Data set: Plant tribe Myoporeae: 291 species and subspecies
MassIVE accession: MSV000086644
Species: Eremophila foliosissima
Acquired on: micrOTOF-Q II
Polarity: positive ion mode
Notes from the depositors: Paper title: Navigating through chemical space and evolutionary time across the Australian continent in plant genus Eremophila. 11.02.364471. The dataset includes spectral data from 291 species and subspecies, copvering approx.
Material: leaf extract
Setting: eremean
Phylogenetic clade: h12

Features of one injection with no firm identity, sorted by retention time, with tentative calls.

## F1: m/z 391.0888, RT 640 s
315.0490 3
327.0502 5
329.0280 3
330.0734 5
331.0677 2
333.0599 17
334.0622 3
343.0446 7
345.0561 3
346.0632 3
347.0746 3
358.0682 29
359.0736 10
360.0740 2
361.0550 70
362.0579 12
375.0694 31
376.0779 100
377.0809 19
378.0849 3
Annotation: Likely metal adduct ion. Estimated probability 0.60.

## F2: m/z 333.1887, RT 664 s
77.0388 2
79.0539 4
81.0691 4
91.0544 5 C7H7+
93.0692 15 C7H9+
105.0714 7 C8H9+
107.0858 3
109.0639 2
119.0858 67 C9H11+
120.0878 6
121.1008 100
122.1039 10
131.0853 2
133.0997 2
135.0822 3
143.0870 2
145.1013 3
151.0760 6 C9H11O2+
157.1023 3
159.1174 4 C12H15+
175.1128 2
183.1150 2
195.1198 2
203.1096 3
211.1111 3
221.1125 3
Annotation: Best ion formula, uncertain: C16H29O7+. Estimated probability 0.51.

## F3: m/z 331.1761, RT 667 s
69.0339 3
69.0703 3
79.0531 4
81.0702 6 C6H9+
91.0564 3
93.0704 18 C7H9+
95.0848 3
105.0711 7 C8H9+
107.0852 6 C8H11+
109.0645 3
119.0855 31 C9H11+
120.0865 4
121.0648 4 C8H9O+
121.1015 100
122.1027 3
131.0852 4
135.0801 9
143.0860 3
145.1008 5
147.0796 5 C10H11O+
151.0762 8 C9H11O2+
157.1001 3
159.0802 4 C11H11O+
159.1176 4
161.0932 3
165.0874 4
187.1134 3
211.1117 4
Annotation: Best ion formula, uncertain: C16H27O7+. This spectrum alone may not be enough to confirm it. Estimated probability 0.55.

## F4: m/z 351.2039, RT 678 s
79.0548 6 C6H7+
81.0704 9 C6H9+
93.0708 24 C7H9+
94.0713 6
97.0638 7 C6H9O+
105.0727 8
119.0835 22
121.1005 100
122.1068 10
123.0800 10 C8H11O+
133.0652 6 C9H9O+
135.0799 10
135.1162 6 C10H15+
137.0916 7
145.1043 9
151.0741 14 C9H11O2+
159.1189 16
161.1329 8 C12H17+
163.1324 6
183.1178 6 C14H15+
187.1061 10
187.1437 6 C9H19N2O2+
197.1420 6
213.1236 11
221.1105 8
237.1245 7 C17H17O+
245.1438 6
297.1912 9
Annotation: Best ion formula, uncertain: C22H27N2O2+. This scan alone may not settle the call. Estimated probability 0.82.

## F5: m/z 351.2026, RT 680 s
81.0688 25 C6H9+
93.0694 23 C7H9+
95.0853 12 C7H11+
105.0687 26 C8H9+
107.0840 24 C8H11+
109.0665 13 C7H9O+
119.0857 24 C9H11+
121.1011 100
122.1033 16
133.1012 10 C10H13+
135.0819 15
135.1163 14 C10H15+
137.0945 13 C9H13O+
145.0970 13
147.1154 9 C11H15+
151.0777 18
157.1008 17 C12H13+
159.1163 17 C12H15+
163.1076 9
165.0896 10 C10H13O2+
175.1073 9
187.1076 12
193.0942 8
213.1245 14
241.1210 10 C16H17O2+
269.1891 14 C19H25O+ (C3H2N2O lost)
279.1758 9 C20H23O+ (C2H4N2O lost)
297.1873 15 C20H25O2+ (C2H2N2 lost)
Annotation: Best ion formula, uncertain: C22H27N2O2+. This scan alone may not settle the call. Estimated probability 0.70.

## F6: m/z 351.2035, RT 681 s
79.0541 14 C6H7+
81.0690 26 C6H9+
93.0701 28 C7H9+
95.0858 10 C7H11+
105.0688 17 C8H9+
107.0842 15 C8H11+
109.0647 21 C7H9O+
119.0869 23 C9H11+
121.1021 100
122.1036 20
123.1141 14
133.0991 10
135.0779 13
135.1157 14 C10H15+
145.1035 14
151.0768 30 C9H11O2+
157.1014 18 C12H13+
159.1146 26
173.0952 10 C12H13O+
185.1306 11 C14H17+
187.1087 14
205.1196 12
241.1229 15 C16H17O2+
243.1359 10 C16H19O2+
269.1903 12 C19H25O+ (C3H2N2O lost)
279.1746 11 C20H23O+ (C2H4N2O lost)
297.1878 16 C20H25O2+ (C2H2N2 lost)
315.1967 23
Annotation: Best ion formula, uncertain: C22H27N2O2+. This scan alone may not settle the call. Estimated probability 0.75.

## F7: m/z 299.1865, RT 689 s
69.0697 7 C5H9+
81.0699 9 C6H9+
91.0518 12
93.0689 8 C7H9+
95.0849 6 C7H11+
105.0746 9
107.0830 11
119.0839 40 C9H11+
121.0724 14
128.0610 6
131.0848 15 C10H11+
143.0810 16
145.0987 12
157.1002 9 C12H13+
159.1198 10
171.1113 9
185.0896 7
185.1356 22
195.1248 12 C8H19O5+
197.1260 16
213.1270 100 C15H17O+ (CH10O4 lost)
214.1297 11
229.1600 6
241.1242 6
243.1160 6
253.1975 9
281.1876 6
283.1601 6
Annotation: Best ion formula, uncertain: C16H27O5+. Estimated probability 0.61.

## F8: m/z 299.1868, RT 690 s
69.0723 7
84.0669 7
91.0561 7
93.0724 16
95.0849 9 C7H11+
105.0705 23 C8H9+
107.0848 20 C8H11+
119.0848 18 C9H11+
131.0837 7 C10H11+
132.1093 8
143.0846 18 C11H11+
145.1033 15
147.1085 6
155.1018 6
157.0969 11
159.1233 8
169.0761 10
171.0829 8
183.1187 5 C14H15+
185.1348 19
195.1169 20 C15H15+
210.1568 5
211.1073 5
213.1284 100 C15H17O+ (CH10O4 lost)
214.1275 18
215.1353 8
240.0547 6
253.1980 6
Annotation: Best ion formula, uncertain: C16H27O5+. This scan alone may not settle the call. Estimated probability 0.77.

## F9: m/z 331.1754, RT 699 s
69.0696 12 C5H9+
79.0539 14 C6H7+
81.0692 13 C6H9+
91.0543 15 C7H7+
93.0701 28 C7H9+
95.0851 11 C7H11+
105.0712 25 C8H9+
107.0851 29 C8H11+
109.0658 12 C7H9O+
109.1007 10 C8H13+
117.0703 14 C9H9+
119.0862 23 C9H11+
121.0654 10 C8H9O+
121.1007 92
131.0878 16
133.1017 17 C10H13+
135.0812 100
136.0840 10
137.0971 10 C9H13O+
143.0867 10 C11H11+
145.1005 12
145.1223 10 C8H17O2+
149.0952 11 C10H13O+
159.0845 12
159.1160 16 C12H15+
161.0931 42
161.1321 15 C12H17+
269.1837 13
Annotation: Best ion formula, uncertain: C16H27O7+. This spectrum alone may not be enough to confirm it. Estimated probability 0.58.

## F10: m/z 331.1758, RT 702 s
69.0708 10 C5H9+
81.0697 11 C6H9+
91.0534 9 C7H7+
93.0715 10 C7H9+
95.0848 7 C7H11+
105.0695 25 C8H9+
107.0855 10 C8H11+
117.0700 4 C9H9+
119.0852 11 C9H11+
121.0666 4 C8H9O+
121.1008 34
123.0793 10 C8H11O+
131.0838 13 C10H11+
133.0644 5 C9H9O+
133.1023 5 C10H13+
135.0797 100
136.0825 8
145.0993 5
147.1183 7 C11H15+
151.0752 4 C9H11O2+
159.0787 7 C11H11O+
159.1154 8 C12H15+
161.0961 19 C11H13O+
165.1270 5 C11H17O+
169.0960 4
173.0956 5 C12H13O+
185.0956 5 C13H13O+
211.1118 6 C15H15O+
Annotation: Best ion formula, uncertain: C16H27O7+. This spectrum alone may not be enough to confirm it. Estimated probability 0.55.

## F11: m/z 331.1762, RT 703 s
69.0703 6 C5H9+
79.0534 5 C6H7+
91.0547 8 C7H7+
93.0691 21 C7H9+
95.0872 5 C7H11+
105.0694 24 C8H9+
107.0847 11 C8H11+
109.0654 5 C7H9O+
117.0718 4
119.0858 12 C9H11+
121.1008 38
123.0791 9 C8H11O+
123.1154 4 C9H15+
131.0848 11 C10H11+
133.1012 10 C10H13+
135.0432 5 C8H7O2+
135.0803 100
136.0865 7
145.1010 7
147.1184 7 C11H15+
149.0932 5
159.0793 9 C11H11O+
159.1134 5
161.0966 15 C11H13O+
162.0966 4
165.1283 4 C11H17O+
177.0876 4
267.1664 4
Annotation: Best ion formula, uncertain: C16H27O7+. This spectrum alone may not be enough to confirm it. Estimated probability 0.56.

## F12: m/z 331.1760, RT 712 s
69.0702 43 C5H9+
79.0546 40 C6H7+
81.0696 31 C6H9+
91.0530 47 C7H7+
93.0687 68 C7H9+
95.0863 25 C7H11+
105.0689 61 C8H9+
107.0846 45 C8H11+
119.0861 98 C9H11+
121.0658 40 C8H9O+
121.1001 91
123.0430 24 C7H7O2+
123.0792 26 C8H11O+
131.0850 27 C10H11+
135.0806 100
147.0804 63 C10H11O+
149.0585 34 C9H9O2+
149.0959 34 C10H13O+
159.0801 40 C11H11O+
159.1159 46 C12H15+
161.0934 39
163.0745 53 C10H11O2+
164.0815 44
165.0907 49 C10H13O2+
177.0905 72 C11H13O2+
187.1120 33 C13H15O+
261.1107 49 C15H17O4+ (CH10O3 lost)
313.1793 27
Annotation: Best ion formula, uncertain: C16H27O7+. This spectrum alone may not be enough to confirm it. Estimated probability 0.52.

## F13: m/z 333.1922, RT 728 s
79.0541 5 C6H7+
81.0692 9 C6H9+
91.0531 7 C7H7+
93.0696 20 C7H9+
105.0698 10 C8H9+
107.0846 9 C8H11+
119.0849 100 C9H11+
120.0903 17
121.1012 67
122.1041 7
125.0594 6 C7H9O2+
131.0835 5
135.0811 15
137.1053 6
145.0979 12
147.1138 6
157.1012 6 C12H13+
159.1182 15 C12H15+
161.1243 12
165.0904 5 C10H13O2+
175.1062 5
187.1110 6 C13H15O+
188.1151 5
189.1272 10 C13H17O+
203.1062 7 C13H15O2+
205.1310 6
213.1279 6 C15H17O+
243.1373 6 C16H19O2+ (H10O5 lost)
Annotation: Best ion formula, uncertain: C16H29O7+. Estimated probability 0.51.

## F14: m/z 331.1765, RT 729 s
69.0695 2
81.0707 2
91.0537 6 C7H7+
93.0702 5 C7H9+
95.0865 2
105.0699 4 C8H9+
107.0852 4
117.0705 3
119.0851 100 C9H11+
120.0884 10
121.1003 15
122.1038 2
133.1003 2
135.0812 6
145.0985 3
159.0821 3
159.1203 3
161.0963 3
161.1341 2
163.0738 2
165.0904 2
175.1109 2
177.0918 3
Annotation: Likely formula C16H26O7 ([M+H]+, ion C16H27O7+). Estimated probability 0.73.

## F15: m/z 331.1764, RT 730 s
91.0532 6 C7H7+
93.0673 3
105.0693 2
107.0846 4
117.0691 2
119.0854 100 C9H11+
120.0886 12
121.1021 12
131.0858 3
133.1005 2
135.0802 4
137.0932 3
145.0997 4
149.0942 2
157.0982 2
161.0972 2
177.0925 5 C11H13O2+
187.1109 3
195.1090 2
Annotation: Likely formula C16H26O7 ([M+H]+, ion C16H27O7+). Estimated probability 0.73.

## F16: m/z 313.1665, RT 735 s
69.0320 16 C4H5O+
83.0499 9 C5H7O+
91.0554 14 C7H7+
93.0698 21 C7H9+
95.0827 11
105.0706 11 C8H9+
107.0837 20 C8H11+
109.0635 10 C7H9O+
119.0858 26 C9H11+
121.0998 14
131.0839 11 C10H11+
133.1022 11 C10H13+
135.0766 14
135.1154 12 C10H15+
137.1005 10
143.0842 10 C11H11+
147.0785 9 C10H11O+
157.1002 10 C12H13+
159.1186 27
161.1337 12 C12H17+
185.1322 15 C14H17+
187.1123 14 C13H15O+
187.1429 10
189.1204 9
213.1271 100 C15H17O+
214.1384 9
267.1721 12
269.1902 11
Annotation: Best ion formula, uncertain: C16H25O6+. Estimated probability 0.58.

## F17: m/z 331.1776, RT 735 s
69.0341 92 C4H5O+
69.0686 20 C5H9+
79.0528 20 C6H7+
81.0693 37 C6H9+
91.0530 21 C7H7+
93.0706 46 C7H9+
105.0686 50 C8H9+
107.0849 37 C8H11+
117.0700 17 C9H9+
119.0850 91 C9H11+
121.0644 21 C8H9O+
121.1012 72
131.0841 23 C10H11+
133.0666 22
135.0795 75
137.0959 100 C9H13O+
145.0999 18
149.0963 18 C10H13O+
157.0998 21 C12H13+
159.1154 24 C12H15+
161.0943 31 C11H13O+
161.1313 25 C12H17+
175.1104 25 C12H15O+
177.0917 27 C11H13O2+
189.1258 18 C13H17O+
203.1061 92 C13H15O2+
267.1739 36
313.1825 30
Annotation: Best ion formula, uncertain: C16H27O7+. This scan alone may not settle the call. Estimated probability 0.71.

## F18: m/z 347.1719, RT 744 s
79.0551 13 C6H7+
81.0700 36 C6H9+
93.0700 24 C7H9+
99.0796 14 C6H11O+
105.0683 12 C8H9+
109.0644 100 C7H9O+
119.0866 30 C9H11+
121.0660 14 C8H9O+
123.0803 30 C8H11O+
127.0767 51 C7H11O2+
135.0823 20
137.0603 70 C8H9O2+
137.0977 12 C9H13O+
147.0816 11 C10H11O+
149.0968 14 C10H13O+
151.0781 21
153.0891 48 C9H13O2+
155.0701 39 C8H11O3+
159.1167 11 C12H15+
169.0882 24
171.0983 11
173.0953 13 C12H13O+
177.0913 13 C11H13O2+
197.0810 49 C10H13O4+
199.0956 17 C10H15O4+
283.1644 13
329.1741 31
330.1793 16
Annotation: Best ion formula, uncertain: C16H27O8+. Estimated probability 0.51.

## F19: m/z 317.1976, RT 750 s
69.0705 38 C5H9+
79.0538 36 C6H7+
81.0698 43 C6H9+
93.0696 100 C7H9+
95.0847 24 C7H11+
105.0699 78 C8H9+
107.0854 54 C8H11+
109.0630 26 C7H9O+
109.1003 20 C8H13+
119.0852 80 C9H11+
121.0654 25 C8H9O+
121.1014 67
133.0634 28 C9H9O+
133.0997 20 C10H13+
135.0785 23
137.0595 20 C8H9O2+
137.0956 19 C9H13O+
143.0852 28 C11H11+
147.0793 24 C10H11O+
147.1164 49 C11H15+
149.0966 19 C10H13O+
151.0750 25 C9H11O2+
157.1008 29 C12H13+
159.1146 27
161.1329 69 C12H17+
171.1153 25 C13H15+
189.1278 35 C13H17O+
197.1297 33
Annotation: Likely formula C16H28O6 ([M+H]+, ion C16H29O6+). This scan alone may not settle the call. Estimated probability 0.89.
